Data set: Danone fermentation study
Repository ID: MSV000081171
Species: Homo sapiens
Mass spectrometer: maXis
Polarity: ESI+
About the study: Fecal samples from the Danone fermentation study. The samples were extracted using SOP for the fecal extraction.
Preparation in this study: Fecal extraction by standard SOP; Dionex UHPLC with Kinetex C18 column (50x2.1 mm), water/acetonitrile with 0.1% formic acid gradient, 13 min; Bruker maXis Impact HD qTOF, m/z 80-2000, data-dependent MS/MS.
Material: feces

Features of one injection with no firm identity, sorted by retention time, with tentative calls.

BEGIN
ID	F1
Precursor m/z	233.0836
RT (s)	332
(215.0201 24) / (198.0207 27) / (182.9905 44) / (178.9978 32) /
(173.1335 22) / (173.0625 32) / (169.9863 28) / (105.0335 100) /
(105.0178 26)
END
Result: Mass differences fit C2H4O2 to 173.0625. Low-mass fragments fit 105.0178 C3H5O4+.

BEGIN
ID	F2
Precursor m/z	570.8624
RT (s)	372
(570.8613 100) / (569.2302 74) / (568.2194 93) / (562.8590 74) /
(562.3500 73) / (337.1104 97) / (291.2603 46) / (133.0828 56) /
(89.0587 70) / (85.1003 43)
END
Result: Low-mass fragments fit 89.0587 C4H9O2+, 85.1003 C6H13+. Often a marker: 89.0587 (polyethylene glycol unit); isomers are possible.

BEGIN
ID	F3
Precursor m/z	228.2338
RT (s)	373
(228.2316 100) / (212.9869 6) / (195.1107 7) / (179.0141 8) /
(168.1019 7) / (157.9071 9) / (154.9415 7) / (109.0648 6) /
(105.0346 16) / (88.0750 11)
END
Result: Unknown.

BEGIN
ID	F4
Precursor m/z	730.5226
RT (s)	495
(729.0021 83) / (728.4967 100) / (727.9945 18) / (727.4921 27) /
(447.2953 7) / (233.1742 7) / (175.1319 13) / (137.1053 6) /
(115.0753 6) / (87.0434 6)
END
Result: Low-mass fragments fit 115.0753 C6H11O2+, 87.0434 C4H7O2+.

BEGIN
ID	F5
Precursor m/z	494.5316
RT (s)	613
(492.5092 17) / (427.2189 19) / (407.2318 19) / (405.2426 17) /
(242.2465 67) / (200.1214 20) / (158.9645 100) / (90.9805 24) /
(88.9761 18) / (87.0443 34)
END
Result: Low-mass fragments fit 87.0443 C4H7O2+.

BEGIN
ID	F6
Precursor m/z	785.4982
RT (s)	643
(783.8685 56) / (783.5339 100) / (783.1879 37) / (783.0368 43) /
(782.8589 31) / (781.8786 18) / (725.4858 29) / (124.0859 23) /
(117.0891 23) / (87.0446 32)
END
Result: Low-mass fragments fit 124.0859 C6H10N3+, 87.0446 C4H7O2+.

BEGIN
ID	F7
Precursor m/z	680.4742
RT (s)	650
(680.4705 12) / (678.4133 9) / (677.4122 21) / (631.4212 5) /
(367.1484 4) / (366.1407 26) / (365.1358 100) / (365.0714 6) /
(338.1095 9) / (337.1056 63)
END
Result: Formula candidates: C35H70NO9S+ 0.12.

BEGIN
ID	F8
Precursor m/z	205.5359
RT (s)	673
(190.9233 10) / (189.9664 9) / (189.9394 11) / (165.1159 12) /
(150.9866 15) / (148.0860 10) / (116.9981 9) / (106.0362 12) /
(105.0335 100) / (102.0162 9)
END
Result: No annotation.

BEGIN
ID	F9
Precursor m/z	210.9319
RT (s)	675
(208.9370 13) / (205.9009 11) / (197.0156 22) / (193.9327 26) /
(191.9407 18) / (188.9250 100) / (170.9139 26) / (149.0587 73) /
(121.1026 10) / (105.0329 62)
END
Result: Reads as inorganic or metal-containing ion. Confidence 0.65.
